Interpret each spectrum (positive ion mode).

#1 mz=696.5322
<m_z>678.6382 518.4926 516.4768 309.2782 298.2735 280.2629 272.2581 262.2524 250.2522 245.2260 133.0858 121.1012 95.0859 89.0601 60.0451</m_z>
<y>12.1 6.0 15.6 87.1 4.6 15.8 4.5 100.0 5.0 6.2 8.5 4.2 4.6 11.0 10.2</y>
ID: Formula candidates: C40H75NO6P+ (score 0.62, explains 92%). If C40H75NO6P+: fragments: 518.4926 C34H64NO2+, 516.4768 C34H62NO2+, 309.2782 C20H37O2+, 298.2735 C18H36NO2+, 280.2629 C18H34NO+, 272.2581 C16H34NO2+, 262.2524 C18H32N+, 250.2522 C17H32N+, 245.2260 C18H29+, 121.1012 C9H13+, 95.0859 C7H11+, 60.0451 C2H6NO+. RT = 476 s

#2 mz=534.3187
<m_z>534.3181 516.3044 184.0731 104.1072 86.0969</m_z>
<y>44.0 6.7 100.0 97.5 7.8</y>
<ann>"C26H49NO8P+ precursor" "" "C5H15NO4P+" "C5H14NO+" "C5H12N+"</ann>
ID: Probably PC 18:2, C26H48NO8P, as [M+H]+. RT = 426 s

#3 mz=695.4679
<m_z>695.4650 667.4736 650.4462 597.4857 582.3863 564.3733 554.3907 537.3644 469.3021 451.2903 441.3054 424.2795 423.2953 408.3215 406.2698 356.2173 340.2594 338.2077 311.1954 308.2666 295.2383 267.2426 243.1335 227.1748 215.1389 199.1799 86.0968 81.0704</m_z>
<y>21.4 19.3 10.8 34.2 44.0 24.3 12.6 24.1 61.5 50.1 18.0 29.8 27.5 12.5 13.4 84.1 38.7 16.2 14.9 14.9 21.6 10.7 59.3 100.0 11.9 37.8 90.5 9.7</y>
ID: Neutral losses: CO to 667.4736, CH3NO to 650.4462. Low-mass fragments fit 86.0968 C5H12N+, 81.0704 C6H9+. RT = 454 s

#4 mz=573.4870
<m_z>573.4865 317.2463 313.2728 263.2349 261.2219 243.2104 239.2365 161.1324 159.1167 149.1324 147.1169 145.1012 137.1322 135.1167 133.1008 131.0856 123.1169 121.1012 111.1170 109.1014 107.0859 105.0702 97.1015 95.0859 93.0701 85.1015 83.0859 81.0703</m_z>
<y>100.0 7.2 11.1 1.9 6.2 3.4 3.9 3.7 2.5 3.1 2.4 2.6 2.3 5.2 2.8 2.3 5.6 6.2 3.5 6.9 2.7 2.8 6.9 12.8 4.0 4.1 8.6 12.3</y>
<ann>"C37H65O4+ precursor" "C21H33O2+" "C19H37O3+" "" "C18H29O+" "C18H27+" "C16H31O+" "C12H17+" "C12H15+" "C11H17+" "C11H15+" "C11H13+" "C10H17+" "C10H15+" "C10H13+" "C10H11+" "C9H15+" "C9H13+" "C8H15+" "C8H13+" "C8H11+" "C8H9+" "C7H13+" "C7H11+" "C7H9+" "C6H13+" "C6H11+" "C6H9+"</ann>
ID: Ion formula probably C37H65O4+. RT = 445 s

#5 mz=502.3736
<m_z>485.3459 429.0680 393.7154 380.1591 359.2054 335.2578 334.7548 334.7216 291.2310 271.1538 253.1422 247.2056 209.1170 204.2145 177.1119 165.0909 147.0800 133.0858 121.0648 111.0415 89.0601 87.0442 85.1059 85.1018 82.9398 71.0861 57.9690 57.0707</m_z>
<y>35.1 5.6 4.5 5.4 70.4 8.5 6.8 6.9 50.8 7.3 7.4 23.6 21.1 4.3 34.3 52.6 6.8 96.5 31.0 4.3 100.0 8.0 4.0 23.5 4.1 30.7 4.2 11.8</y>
<ann>"C27H49O7+ (loss of NH3)" "" "" "" "C18H31O7+" "" "" "" "" "C14H23O5+" "" "C17H27O+" "C12H17O3+" "" "" "C10H13O2+" "C10H11O+" "" "C8H9O+" "" "" "C4H7O2+" "" "C6H13+" "" "C5H11+" "" "C4H9+"</ann>
ID: Tentatively CCCCCCCCCc1ccc(OCCOCCOCCOCCOCCOCCO)cc1 or a related isomer (C27H48O7, [M+NH4]+). Class: Benzene and substituted derivatives. RT = 439 s.
Structure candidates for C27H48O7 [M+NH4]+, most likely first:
CCCCCCC(C)(C)c1ccc(OCCOCCOCCOCCOCCOCCO)cc1: 0.21
CCCCCCCCCc1ccc(OCCOCCOCCOCCOCCOCCO)cc1: 0.14
not listed: 0.65

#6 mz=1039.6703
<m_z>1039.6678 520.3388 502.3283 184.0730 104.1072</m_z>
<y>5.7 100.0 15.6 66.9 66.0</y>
<ann>"C52H101N2O14P2+ precursor" "" "C26H49NO6P+" "C5H15NO4P+" "C5H14NO+"</ann>
ID: Ion formula probably C52H101N2O14P2+. Class: Glycerophospholipids. RT = 473 s

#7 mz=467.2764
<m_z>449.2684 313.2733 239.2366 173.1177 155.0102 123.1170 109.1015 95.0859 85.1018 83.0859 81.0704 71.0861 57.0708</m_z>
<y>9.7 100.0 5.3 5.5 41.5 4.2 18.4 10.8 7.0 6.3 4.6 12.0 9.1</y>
<ann>"C22H42O7P+ (loss of H2O)" "C19H37O3+" "C16H31O+" "C9H17O3+" "C3H8O5P+" "C9H15+" "C8H13+" "C7H11+" "C6H13+" "C6H11+" "C6H9+" "C5H11+" "C4H9+"</ann>
ID: Ion formula probably C22H44O8P+. RT = 426 s

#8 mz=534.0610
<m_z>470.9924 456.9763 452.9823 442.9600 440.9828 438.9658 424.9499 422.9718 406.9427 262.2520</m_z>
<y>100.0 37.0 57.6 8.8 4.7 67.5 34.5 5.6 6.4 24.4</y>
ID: Likely inorganic or metal-containing ion. RT = 445 s

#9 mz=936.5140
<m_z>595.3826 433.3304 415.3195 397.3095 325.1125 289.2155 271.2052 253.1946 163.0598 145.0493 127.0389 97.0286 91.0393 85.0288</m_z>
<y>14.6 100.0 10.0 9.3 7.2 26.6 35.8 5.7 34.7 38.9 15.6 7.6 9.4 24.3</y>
<ann>"C33H55O9+" "C27H45O4+" "C27H43O3+" "C27H41O2+" "C12H21O10+" "C19H29O2+" "C19H27O+" "C19H25+" "C6H11O5+" "C6H9O4+" "C6H7O3+" "C5H5O2+" "C3H7O3+" "C4H5O2+"</ann>
ID: Tentatively CC1CCC2(OC1)OC1CC3C4CCC5CC(OC6OC(CO)C(OC7OC(CO)C(O)C(O)C7OC7OC(CO)C(O)C(O)C7O)C(O)C6O)C(O)CC5(C)C4CCC3(C)C1C2C or a related isomer (C45H74O19, [M+NH4]+). Class: Steroids and steroid derivatives. RT = 417 s

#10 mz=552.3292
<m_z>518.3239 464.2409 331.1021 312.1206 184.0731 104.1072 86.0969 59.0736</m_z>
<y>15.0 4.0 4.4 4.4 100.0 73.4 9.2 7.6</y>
<ann>"" "C21H39NO8P+ (loss of C5H12O)" "" "C11H23NO7P+" "C5H15NO4P+" "C5H14NO+" "C5H12N+" ""</ann>
ID: Tentatively the lipid LPC 18:2;O2 (C26H50NO9P, [M+H]+). RT = 424 s

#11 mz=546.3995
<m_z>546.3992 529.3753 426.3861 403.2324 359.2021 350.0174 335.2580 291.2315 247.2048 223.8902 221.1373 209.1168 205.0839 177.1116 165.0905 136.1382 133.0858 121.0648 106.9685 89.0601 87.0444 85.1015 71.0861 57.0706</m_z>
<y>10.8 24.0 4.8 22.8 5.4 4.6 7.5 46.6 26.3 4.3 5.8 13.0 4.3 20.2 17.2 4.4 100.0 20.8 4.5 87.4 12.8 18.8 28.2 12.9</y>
<ann>"C29H56NO8+ precursor" "C29H53O8+ (loss of NH3)" "" "C20H35O8+" "" "" "" "C19H31O2+" "C17H27O+" "" "" "C12H17O3+" "" "" "C10H13O2+" "" "" "C8H9O+" "" "" "C4H7O2+" "C6H13+" "C5H11+" "C4H9+"</ann>
ID: Tentatively CCCCCCCCCc1ccc(OCCOCCOCCOCCOCCOCCOCCO)cc1 or a related isomer (C29H52O8, [M+NH4]+). Class: Benzene and substituted derivatives. RT = 436 s.
Structure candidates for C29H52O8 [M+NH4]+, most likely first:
CCCCCCCCCc1ccc(OCCOCCOCCOCCOCCOCCOCCO)cc1: 0.22
CCCCCCC(C)(C)c1ccc(OCCOCCOCCOCCOCCOCCOCCO)cc1: 0.18
not listed: 0.60

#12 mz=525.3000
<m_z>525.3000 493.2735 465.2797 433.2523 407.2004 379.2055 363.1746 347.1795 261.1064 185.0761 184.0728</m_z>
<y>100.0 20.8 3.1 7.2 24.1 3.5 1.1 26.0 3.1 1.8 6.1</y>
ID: Formula candidates: C27H45N2O6S+ (score 0.38, explains 100%). Neutral losses: CH4O to 493.2735, C2H4O2 to 465.2797. RT = 476 s

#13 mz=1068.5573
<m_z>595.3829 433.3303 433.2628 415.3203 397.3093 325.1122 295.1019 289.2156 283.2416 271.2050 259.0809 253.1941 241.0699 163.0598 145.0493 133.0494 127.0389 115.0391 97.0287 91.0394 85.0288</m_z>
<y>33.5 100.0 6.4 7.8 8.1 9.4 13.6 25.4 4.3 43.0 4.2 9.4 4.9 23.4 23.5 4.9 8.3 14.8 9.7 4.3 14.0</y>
<ann>"C33H55O9+" "C27H45O4+" "" "C27H43O3+" "C27H41O2+" "C12H21O10+" "C11H19O9+" "C19H29O2+" "C21H31+" "C19H27O+" "C11H15O7+" "C19H25+" "C11H13O6+" "C6H11O5+" "C6H9O4+" "C5H9O4+" "C6H7O3+" "C5H7O3+" "C5H5O2+" "C3H7O3+" "C4H5O2+"</ann>
ID: Tentatively CC1CCC2(OC1)OC1CC3C4CCC5CC(OC6OC(CO)C(OC7OC(CO)C(OC8OCC(O)C(O)C8O)C(O)C7OC7OC(CO)C(O)C(O)C7O)C(O)C6O)C(O)CC5(C)C4CCC3(C)C1C2C or a related isomer (C50H82O23, [M+NH4]+). Class: Steroids and steroid derivatives. RT = 411 s

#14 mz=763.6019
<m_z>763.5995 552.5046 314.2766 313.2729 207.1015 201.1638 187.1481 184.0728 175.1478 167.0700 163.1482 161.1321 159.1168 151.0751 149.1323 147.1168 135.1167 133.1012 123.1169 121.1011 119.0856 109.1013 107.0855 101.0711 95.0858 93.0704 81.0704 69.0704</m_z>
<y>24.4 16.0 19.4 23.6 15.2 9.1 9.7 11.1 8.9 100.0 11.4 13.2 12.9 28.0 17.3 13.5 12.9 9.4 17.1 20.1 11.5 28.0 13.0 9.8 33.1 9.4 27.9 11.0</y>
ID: Low-mass fragments fit 163.1482 C12H19+, 161.1321 C12H17+, 159.1168 C12H15+, 149.1323 C11H17+, 147.1168 C11H15+, 135.1167 C10H15+, 133.1012 C10H13+, 123.1169 C9H15+, 121.1011 C9H13+, 119.0856 C9H11+, 109.1013 C8H13+, 107.0855 C8H11+, 101.0711 C4H9N2O+, 95.0858 C7H11+, 93.0704 C7H9+, 81.0704 C6H9+, 69.0704 C5H9+. RT = 476 s

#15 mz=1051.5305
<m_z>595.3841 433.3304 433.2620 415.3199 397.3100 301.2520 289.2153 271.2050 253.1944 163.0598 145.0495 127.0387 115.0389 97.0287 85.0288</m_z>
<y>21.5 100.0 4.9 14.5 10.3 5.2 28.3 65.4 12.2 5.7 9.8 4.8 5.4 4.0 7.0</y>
<ann>"C33H55O9+" "C27H45O4+" "" "C27H43O3+" "C27H41O2+" "C21H33O+" "C19H29O2+" "C19H27O+" "C19H25+" "C6H11O5+" "C6H9O4+" "C6H7O3+" "C5H7O3+" "C5H5O2+" "C4H5O2+"</ann>
ID: Tentatively Gitonin, CC1CCC2(OC1)OC1CC3C4CCC5CC(OC6OC(CO)C(OC7OC(CO)C(O)C(OC8OCC(O)C(O)C8O)C7OC7OC(CO)C(O)C(O)C7O)C(O)C6O)C(O)CC5(C)C4CCC3(C)C1C2C or a related isomer (C50H82O23, [M+H]+). RT = 411 s.
Structure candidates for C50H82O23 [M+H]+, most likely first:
Gitonin, CC1CCC2(OC1)OC1CC3C4CCC5CC(OC6OC(CO)C(OC7OC(CO)C(O)C(OC8OCC(O)C(O)C8O)C7OC7OC(CO)C(O)C(O)C7O)C(O)C6O)C(O)CC5(C)C4CCC3(C)C1C2C: 0.14
not listed: 0.86

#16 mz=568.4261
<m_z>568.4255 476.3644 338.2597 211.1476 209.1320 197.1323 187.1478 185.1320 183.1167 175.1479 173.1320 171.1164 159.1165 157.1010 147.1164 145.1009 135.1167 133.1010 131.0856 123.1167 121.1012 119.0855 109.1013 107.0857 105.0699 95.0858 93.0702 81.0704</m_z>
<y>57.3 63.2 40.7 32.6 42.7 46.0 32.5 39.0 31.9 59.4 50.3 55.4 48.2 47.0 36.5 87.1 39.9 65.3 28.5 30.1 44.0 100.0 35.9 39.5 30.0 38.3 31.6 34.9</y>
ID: Formula candidates: C38H54N3O+ (score 0.15, explains 100%). Low-mass fragments fit 173.1320 C13H17+, 171.1164 C13H15+, 159.1165 C12H15+, 157.1010 C12H13+, 147.1164 C11H15+, 145.1009 C11H13+, 135.1167 C10H15+, 133.1010 C10H13+, 131.0856 C10H11+, 123.1167 C9H15+, 121.1012 C9H13+, 119.0855 C9H11+, 109.1013 C8H13+, 107.0857 C8H11+, 105.0699 C8H9+, 95.0858 C7H11+, 93.0702 C7H9+, 81.0704 C6H9+. RT = 467 s

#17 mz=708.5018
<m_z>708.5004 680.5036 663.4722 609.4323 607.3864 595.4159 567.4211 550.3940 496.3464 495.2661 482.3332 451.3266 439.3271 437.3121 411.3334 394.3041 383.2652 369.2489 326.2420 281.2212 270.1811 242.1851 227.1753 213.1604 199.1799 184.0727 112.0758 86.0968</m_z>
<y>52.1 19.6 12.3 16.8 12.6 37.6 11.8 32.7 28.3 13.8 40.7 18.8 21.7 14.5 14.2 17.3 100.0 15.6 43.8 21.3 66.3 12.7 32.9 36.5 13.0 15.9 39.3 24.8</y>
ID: Low-mass fragments fit 112.0758 C6H10NO+, 86.0968 C5H12N+. RT = 443 s

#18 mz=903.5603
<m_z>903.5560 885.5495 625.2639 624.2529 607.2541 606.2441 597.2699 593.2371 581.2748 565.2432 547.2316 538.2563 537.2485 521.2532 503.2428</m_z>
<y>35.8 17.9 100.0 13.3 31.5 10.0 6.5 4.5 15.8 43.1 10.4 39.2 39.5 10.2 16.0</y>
<ann>"C55H75N4O7+ precursor" "C55H73N4O6+ (loss of H2O)" "C35H37N4O7+" "" "C35H35N4O6+" "" "C34H37N4O6+" "C34H33N4O6+" "C34H37N4O5+" "C33H33N4O5+" "C30H33N3O7+•" "C29H36N3O7+" "C32H33N4O4+" "" ""</ann>
ID: Tentatively C=Cc1c(C)c2cc3nc(c4c5nc(cc6[nH]c(cc1[nH]2)c(C)c6CC)C(C)=C5C(=O)OC4(O)C(=O)OC)C(CCC(=O)OCC=C(C)CCCC(C)CCCC(C)CCCC(C)C)C3C or a related isomer (C55H74N4O7, [M+H]+). Class: Tetrapyrroles and derivatives. RT = 475 s.
Structure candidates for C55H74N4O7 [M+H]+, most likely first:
C=Cc1c(C)c2cc3nc(c4c5nc(cc6[nH]c(cc1[nH]2)c(C)c6CC)C(C)=C5C(=O)OC4(O)C(=O)OC)C(CCC(=O)OCC=C(C)CCCC(C)CCCC(C)CCCC(C)C)C3C: 0.63
not listed: 0.37

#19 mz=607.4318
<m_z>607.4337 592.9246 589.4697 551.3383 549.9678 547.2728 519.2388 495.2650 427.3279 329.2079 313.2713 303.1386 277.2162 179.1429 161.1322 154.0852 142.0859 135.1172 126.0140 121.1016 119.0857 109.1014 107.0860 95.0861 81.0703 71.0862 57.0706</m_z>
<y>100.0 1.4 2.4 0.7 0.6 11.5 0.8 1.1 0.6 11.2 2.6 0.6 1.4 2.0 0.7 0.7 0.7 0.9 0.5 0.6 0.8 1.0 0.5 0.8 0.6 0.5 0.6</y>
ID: Ion formula probably C37H60NaO5+. Another ion of the same compound would help confirm this. RT = 458 s

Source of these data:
Source: Allium sativum
Mass spectrometer: Orbitrap Fusion
Material: leaf
Setting: botanical garden, adult live plants
Project: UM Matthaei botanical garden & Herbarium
